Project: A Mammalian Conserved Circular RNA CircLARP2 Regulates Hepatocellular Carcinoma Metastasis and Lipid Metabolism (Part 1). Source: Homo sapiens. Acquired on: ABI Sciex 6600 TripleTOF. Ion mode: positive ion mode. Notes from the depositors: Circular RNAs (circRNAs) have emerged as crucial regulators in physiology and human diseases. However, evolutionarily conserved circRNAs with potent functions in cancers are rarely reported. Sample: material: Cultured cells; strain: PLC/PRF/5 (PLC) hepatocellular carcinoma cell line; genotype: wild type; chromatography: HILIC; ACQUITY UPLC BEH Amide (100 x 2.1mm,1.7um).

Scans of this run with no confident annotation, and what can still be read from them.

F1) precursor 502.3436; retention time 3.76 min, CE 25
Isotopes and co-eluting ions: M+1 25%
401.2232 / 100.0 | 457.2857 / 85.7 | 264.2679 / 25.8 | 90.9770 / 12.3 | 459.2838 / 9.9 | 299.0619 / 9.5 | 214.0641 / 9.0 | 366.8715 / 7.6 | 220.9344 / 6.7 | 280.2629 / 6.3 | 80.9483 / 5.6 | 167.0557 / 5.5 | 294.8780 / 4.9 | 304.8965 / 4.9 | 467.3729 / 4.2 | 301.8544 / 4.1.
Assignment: Ranked ion formulas (unconfirmed): C30H49NO3P+ (score 0.24, explains 41%).

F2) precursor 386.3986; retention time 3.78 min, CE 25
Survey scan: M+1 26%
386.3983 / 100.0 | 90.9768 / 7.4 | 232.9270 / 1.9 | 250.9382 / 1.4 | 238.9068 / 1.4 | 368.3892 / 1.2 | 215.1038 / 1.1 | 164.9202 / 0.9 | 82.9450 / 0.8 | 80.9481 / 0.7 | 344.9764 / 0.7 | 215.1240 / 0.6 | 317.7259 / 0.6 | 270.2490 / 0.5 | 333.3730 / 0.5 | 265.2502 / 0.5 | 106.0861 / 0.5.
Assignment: Mass differences fit H2O to 368.3892. Fragments with one fitting formula: 106.0861 C4H12NO2+.

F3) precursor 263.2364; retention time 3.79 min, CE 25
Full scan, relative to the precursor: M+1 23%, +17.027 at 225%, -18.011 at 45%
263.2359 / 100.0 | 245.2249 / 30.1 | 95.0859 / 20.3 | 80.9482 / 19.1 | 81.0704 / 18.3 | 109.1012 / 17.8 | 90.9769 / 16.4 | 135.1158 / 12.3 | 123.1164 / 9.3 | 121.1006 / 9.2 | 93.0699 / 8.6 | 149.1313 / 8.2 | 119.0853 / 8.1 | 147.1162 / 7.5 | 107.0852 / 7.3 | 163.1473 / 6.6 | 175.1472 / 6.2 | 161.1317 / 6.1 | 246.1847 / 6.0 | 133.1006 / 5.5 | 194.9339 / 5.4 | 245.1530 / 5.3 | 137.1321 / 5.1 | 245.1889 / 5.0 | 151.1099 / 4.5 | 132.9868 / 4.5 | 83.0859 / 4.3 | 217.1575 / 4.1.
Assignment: Ion formula C18H31O+; adduct and structure open. (p = 1.00).
Assigned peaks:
- 263.2359 = C18H31O+ (precursor)
- 163.1473 = C12H19+
- 161.1317 = C12H17+
- 147.1162 = C11H15+
- 137.1321 = C10H17+
- 133.1006 = C10H13+
- 123.1164 = C9H15+
- 121.1006 = C9H13+
- 119.0853 = C9H11+
- 109.1012 = C8H13+
- 107.0852 = C8H11+
- 95.0859 = C7H11+
- 93.0699 = C7H9+
- 83.0859 = C6H11+
- 81.0704 = C6H9+

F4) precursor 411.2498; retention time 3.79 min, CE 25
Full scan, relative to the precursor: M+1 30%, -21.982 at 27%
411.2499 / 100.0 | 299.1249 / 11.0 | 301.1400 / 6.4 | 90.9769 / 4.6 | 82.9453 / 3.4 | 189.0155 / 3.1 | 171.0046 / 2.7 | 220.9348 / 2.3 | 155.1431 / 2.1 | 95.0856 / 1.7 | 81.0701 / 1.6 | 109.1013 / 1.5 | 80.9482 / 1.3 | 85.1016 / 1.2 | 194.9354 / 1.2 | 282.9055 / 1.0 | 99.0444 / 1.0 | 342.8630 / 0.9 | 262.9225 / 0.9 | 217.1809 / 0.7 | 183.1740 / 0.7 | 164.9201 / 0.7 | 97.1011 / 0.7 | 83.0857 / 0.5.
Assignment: Likely formula C24H36O4 ([M+Na]+, ion C24H36NaO4+). (p = 0.74).
Chance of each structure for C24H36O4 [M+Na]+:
- 2-O-(2-cyclohexylethyl) 1-O-octyl benzene-1,2-dicarboxylate, CCCCCCCCOC(=O)c1ccccc1C(=O)OCCC1CCCCC1: 0.41
- CCCCC(CC)COC(=O)c1ccccc1C(=O)OCCC1CCCCC1: 0.04
- something else: 0.55
Assigned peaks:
- 411.2499 = C24H36NaO4+ (precursor)
- 299.1249 = C16H20NaO4+
- 217.1809 = C12H25O3+
- 189.0155 = C8H6NaO4+
- 183.1740 = C12H23O+
- 155.1431 = C10H19O+
- 109.1013 = C8H13+
- 99.0444 = C5H7O2+
- 97.1011 = C7H13+
- 95.0856 = C7H11+
- 85.1016 = C6H13+
- 83.0857 = C6H11+
- 81.0701 = C6H9+

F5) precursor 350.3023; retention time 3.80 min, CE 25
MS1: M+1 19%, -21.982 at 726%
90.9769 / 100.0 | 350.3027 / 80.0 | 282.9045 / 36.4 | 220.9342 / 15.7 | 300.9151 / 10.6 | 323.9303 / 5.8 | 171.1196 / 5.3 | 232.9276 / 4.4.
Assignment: Ion formula C20H41NNaO2+; adduct and structure open. This ion alone may not settle the call. Some main peaks are unassigned, so the spectrum may be mixed.

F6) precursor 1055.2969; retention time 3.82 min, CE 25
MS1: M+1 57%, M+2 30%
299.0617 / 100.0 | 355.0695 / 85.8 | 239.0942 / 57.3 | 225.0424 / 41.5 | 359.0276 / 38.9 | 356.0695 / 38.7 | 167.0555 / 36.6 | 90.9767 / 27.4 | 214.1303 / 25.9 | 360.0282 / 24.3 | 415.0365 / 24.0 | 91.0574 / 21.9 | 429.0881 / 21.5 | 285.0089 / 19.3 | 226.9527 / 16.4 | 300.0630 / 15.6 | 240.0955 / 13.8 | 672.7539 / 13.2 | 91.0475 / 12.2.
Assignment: Reads as siloxane background ion. (p = 0.95)

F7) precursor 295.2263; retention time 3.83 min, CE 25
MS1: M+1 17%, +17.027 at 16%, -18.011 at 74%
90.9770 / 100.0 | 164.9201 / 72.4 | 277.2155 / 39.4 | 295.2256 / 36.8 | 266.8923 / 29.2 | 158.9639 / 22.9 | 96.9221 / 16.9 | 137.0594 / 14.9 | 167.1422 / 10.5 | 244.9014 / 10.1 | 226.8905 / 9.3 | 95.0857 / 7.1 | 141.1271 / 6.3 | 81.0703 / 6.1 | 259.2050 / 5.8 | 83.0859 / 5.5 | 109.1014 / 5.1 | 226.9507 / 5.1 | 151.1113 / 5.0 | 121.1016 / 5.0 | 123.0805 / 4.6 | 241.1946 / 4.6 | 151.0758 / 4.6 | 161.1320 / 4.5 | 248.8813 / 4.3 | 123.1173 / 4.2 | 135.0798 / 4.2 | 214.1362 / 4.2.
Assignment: Likely formula C18H30O3 ([M+H]+, ion C18H31O3+). Some main peaks are unassigned, so the spectrum may be mixed.

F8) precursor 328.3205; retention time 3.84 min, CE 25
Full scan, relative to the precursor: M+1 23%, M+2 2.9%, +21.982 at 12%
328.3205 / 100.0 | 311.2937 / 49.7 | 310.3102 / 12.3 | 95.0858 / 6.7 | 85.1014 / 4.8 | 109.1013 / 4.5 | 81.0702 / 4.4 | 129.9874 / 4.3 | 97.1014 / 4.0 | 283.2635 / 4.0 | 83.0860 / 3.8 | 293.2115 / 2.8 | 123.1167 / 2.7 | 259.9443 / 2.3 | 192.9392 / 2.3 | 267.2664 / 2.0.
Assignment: Likely NAE 18:0, CCCCCCCCCCCCCCCCCC(=O)NCCO or a close isomer (C20H41NO2, [M+H]+). Class: Organonitrogen compounds. (p = 0.80).
Chance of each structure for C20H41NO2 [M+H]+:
- NAE 18:0, CCCCCCCCCCCCCCCCCC(=O)NCCO: 0.80
- something else: 0.20
Assigned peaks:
- 328.3205 = C20H42NO2+ (precursor)
- 311.2937 = C20H39O2+
- 310.3102 = C20H40NO+
- 283.2635 = C18H35O2+
- 123.1167 = C9H15+
- 109.1013 = C8H13+
- 97.1014 = C7H13+
- 95.0858 = C7H11+
- 85.1014 = C6H13+
- 83.0860 = C6H11+
- 81.0702 = C6H9+

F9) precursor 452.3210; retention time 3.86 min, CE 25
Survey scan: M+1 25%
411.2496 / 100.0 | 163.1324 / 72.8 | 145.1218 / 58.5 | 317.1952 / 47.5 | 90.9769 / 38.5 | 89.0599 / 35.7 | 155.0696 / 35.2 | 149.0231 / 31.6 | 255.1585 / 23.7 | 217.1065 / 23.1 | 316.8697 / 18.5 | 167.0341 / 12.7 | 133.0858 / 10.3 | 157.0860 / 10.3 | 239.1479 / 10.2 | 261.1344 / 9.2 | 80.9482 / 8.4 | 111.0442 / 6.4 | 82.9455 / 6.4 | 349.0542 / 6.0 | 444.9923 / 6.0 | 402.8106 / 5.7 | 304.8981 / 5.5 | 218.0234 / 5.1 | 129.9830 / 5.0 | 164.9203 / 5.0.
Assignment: Ion formula C22H46NO8+; adduct and structure open. (p = 0.97).
Assigned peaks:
- 217.1065 = C10H17O5+
- 167.0341 = C8H7O4+
- 163.1324 = C8H19O3+
- 157.0860 = C8H13O3+
- 155.0696 = C8H11O3+
- 149.0231 = C8H5O3+
- 145.1218 = C8H17O2+
- 133.0858 = C6H13O3+
- 111.0442 = C6H7O2+
- 89.0599 = C4H9O2+

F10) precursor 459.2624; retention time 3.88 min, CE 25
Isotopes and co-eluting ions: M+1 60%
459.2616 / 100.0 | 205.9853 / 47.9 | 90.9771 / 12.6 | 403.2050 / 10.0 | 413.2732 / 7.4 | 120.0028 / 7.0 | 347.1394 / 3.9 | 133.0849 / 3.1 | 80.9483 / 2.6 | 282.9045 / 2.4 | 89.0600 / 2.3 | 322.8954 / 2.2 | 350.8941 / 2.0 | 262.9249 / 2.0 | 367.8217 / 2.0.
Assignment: Unknown.

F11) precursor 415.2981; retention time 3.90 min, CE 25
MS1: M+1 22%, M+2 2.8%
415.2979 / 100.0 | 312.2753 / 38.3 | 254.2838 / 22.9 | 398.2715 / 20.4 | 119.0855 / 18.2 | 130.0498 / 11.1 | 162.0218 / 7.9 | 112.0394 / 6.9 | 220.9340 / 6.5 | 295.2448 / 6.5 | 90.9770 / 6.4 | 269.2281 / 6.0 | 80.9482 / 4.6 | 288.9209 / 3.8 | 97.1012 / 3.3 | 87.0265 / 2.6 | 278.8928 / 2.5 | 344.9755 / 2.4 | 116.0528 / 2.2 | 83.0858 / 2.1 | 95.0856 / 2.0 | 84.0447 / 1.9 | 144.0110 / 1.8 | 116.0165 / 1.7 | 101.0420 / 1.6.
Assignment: Likely formula C22H42N2O3S ([M+H]+, ion C22H43N2O3S+). (p = 0.86).
Chance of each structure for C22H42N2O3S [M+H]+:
- CCCCCCCCCCCCCCCCC1NC(C(=O)NCC(=O)O)CS1 (in silico): 0.21
- something else: 0.79
Assigned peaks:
- 415.2979 = C22H43N2O3S+ (precursor)
- 398.2715 = C22H40NO3S+
- 295.2448 = C19H35S+
- 254.2838 = C17H36N+
- 162.0218 = C5H8NO3S+
- 144.0110 = C5H6NO2S+
- 130.0498 = C5H8NO3+
- 119.0855 = C9H11+
- 116.0528 = C5H10NS+
- 116.0165 = C4H6NOS+
- 112.0394 = C5H6NO2+
- 101.0420 = C5H9S+
- 97.1012 = C7H13+
- 95.0856 = C7H11+
- 87.0265 = C4H7S+
- 84.0447 = C4H6NO+
- 83.0858 = C6H11+

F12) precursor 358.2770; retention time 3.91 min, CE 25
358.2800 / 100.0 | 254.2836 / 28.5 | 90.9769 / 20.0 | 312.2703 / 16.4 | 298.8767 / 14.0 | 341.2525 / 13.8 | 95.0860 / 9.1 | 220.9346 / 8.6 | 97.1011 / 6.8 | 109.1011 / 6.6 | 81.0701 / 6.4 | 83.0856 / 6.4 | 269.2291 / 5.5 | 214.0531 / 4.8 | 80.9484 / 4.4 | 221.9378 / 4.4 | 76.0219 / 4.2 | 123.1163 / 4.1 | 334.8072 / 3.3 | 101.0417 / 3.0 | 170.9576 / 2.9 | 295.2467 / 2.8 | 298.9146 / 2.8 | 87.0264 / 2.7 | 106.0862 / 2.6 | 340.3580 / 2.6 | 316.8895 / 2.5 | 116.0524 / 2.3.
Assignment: Likely formula C20H39NO2S ([M+H]+, ion C20H40NO2S+). The spectrum may be mixed.

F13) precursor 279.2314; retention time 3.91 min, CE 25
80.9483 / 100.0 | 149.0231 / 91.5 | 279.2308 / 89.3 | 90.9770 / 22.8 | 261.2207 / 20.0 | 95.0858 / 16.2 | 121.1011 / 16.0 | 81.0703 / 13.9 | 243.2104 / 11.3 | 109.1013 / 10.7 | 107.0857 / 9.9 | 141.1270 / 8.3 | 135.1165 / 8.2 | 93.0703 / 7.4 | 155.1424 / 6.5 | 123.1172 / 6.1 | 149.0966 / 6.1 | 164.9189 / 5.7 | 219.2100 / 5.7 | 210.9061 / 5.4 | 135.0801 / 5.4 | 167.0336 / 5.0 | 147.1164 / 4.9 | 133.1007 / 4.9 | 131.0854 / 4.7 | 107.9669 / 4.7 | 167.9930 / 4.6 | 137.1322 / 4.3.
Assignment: Ion formula C18H31O2+; adduct and structure open. The spectrum may be mixed.

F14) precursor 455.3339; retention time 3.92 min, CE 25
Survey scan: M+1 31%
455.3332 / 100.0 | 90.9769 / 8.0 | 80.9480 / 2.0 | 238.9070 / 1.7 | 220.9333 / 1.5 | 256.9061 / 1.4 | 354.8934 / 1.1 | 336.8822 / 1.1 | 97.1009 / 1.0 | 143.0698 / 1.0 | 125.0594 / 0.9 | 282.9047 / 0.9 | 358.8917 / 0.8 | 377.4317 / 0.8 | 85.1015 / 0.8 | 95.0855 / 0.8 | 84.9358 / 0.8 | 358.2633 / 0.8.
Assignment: Fragments with one fitting formula: 125.0594 C7H9O2+, 97.1009 C7H13+, 95.0855 C7H11+, 85.1015 C6H13+.

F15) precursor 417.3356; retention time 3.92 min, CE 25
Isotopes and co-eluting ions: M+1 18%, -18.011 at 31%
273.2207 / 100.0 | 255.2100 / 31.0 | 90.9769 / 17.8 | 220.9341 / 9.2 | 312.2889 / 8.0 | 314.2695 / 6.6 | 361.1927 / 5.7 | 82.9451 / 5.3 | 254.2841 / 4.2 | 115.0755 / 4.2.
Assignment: [M+H]+ of C27H44O3; a weak lead is Tigogenin, CC1CCC2(OC1)OC1CC3C4CCC5CC(O)CCC5(C)C4CCC3(C)C1C2C or something close to it. Class: Prenol lipids. (p = 0.59).
Chance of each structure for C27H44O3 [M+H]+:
- Tigogenin, CC1CCC2(OC1)OC1CC3C4CCC5CC(O)CCC5(C)C4CCC3(C)C1C2C: 0.38
- CC1CCC2(OC1)OC1CC3C4CCC5CCC(O)CC5(C)C4CCC3(C)C1C2C: 0.14
- CC1=C(CCC(C)CO)OC2CC3C4CCC5CC(O)CCC5(C)C4CCC3(C)C12: 0.10
- CC1CCC2(OC1)OC1CC3C4CCC5CCCCC5(C)C4CC(O)C3(C)C1C2C: 0.04
- something else: 0.34
Assigned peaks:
- 273.2207 = C19H29O+
- 255.2100 = C19H27+
- 115.0755 = C6H11O2+

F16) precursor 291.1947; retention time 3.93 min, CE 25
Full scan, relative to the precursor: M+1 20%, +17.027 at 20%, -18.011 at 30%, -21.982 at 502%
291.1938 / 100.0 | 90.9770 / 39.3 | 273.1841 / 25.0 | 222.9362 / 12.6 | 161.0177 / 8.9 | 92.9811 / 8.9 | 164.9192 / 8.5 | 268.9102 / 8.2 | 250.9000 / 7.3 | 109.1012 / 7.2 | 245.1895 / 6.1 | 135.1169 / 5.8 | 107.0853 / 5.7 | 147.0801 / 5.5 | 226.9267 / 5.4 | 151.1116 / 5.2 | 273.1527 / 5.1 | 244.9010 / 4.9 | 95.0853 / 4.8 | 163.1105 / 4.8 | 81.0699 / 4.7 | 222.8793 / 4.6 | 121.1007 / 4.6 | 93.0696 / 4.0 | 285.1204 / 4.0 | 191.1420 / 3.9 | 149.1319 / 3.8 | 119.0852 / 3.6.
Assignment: Mass differences fit H2O to 273.1841, CH2O2 to 245.1895. Fragments with one fitting formula: 151.1116 C10H15O+, 147.0801 C10H11O+, 135.1169 C10H15+, 119.0852 C9H11+, 109.1012 C8H13+, 107.0853 C8H11+, 95.0853 C7H11+, 93.0696 C7H9+, 81.0699 C6H9+.

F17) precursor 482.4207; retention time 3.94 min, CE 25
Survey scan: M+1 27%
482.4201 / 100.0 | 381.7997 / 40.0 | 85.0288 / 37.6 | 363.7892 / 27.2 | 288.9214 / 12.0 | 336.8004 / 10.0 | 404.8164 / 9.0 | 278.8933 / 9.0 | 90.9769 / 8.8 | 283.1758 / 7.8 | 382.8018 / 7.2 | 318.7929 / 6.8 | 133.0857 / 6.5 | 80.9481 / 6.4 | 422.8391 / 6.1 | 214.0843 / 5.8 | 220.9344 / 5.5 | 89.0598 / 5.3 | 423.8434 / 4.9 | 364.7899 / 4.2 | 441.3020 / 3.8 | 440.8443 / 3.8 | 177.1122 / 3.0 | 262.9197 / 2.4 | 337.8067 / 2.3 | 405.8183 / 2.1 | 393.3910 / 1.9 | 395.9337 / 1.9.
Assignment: Tentative composition C29H56NO4+.

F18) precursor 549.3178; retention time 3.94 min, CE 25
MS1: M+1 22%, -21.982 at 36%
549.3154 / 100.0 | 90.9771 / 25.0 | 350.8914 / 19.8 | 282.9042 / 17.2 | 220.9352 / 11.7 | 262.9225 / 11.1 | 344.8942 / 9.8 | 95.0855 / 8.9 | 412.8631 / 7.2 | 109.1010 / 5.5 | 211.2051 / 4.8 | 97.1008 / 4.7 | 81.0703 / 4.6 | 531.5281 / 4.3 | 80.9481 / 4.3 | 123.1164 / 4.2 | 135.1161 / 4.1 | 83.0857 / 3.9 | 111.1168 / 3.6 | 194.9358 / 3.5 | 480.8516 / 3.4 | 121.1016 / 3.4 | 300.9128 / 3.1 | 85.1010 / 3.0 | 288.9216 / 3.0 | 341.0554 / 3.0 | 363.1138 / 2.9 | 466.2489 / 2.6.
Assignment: Fragments with one fitting formula: 121.1016 C9H13+, 111.1168 C8H15+, 109.1010 C8H13+, 97.1008 C7H13+, 95.0855 C7H11+, 85.1010 C6H13+, 83.0857 C6H11+, 81.0703 C6H9+.

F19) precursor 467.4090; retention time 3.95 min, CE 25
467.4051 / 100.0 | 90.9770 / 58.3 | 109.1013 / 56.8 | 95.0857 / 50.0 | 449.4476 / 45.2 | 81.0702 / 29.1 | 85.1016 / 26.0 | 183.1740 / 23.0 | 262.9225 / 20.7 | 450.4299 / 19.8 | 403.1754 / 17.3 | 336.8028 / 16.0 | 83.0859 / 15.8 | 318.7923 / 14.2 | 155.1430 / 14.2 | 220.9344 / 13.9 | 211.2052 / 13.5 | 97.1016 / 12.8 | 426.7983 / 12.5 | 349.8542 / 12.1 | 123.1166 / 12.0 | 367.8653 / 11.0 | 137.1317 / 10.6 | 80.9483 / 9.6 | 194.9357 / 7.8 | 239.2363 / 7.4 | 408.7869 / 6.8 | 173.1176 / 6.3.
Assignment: Fragments with one fitting formula: 173.1176 C9H17O3+, 155.1430 C10H19O+, 123.1166 C9H15+, 109.1013 C8H13+, 97.1016 C7H13+, 95.0857 C7H11+, 85.1016 C6H13+, 83.0859 C6H11+, 81.0702 C6H9+. The spectrum may be mixed.
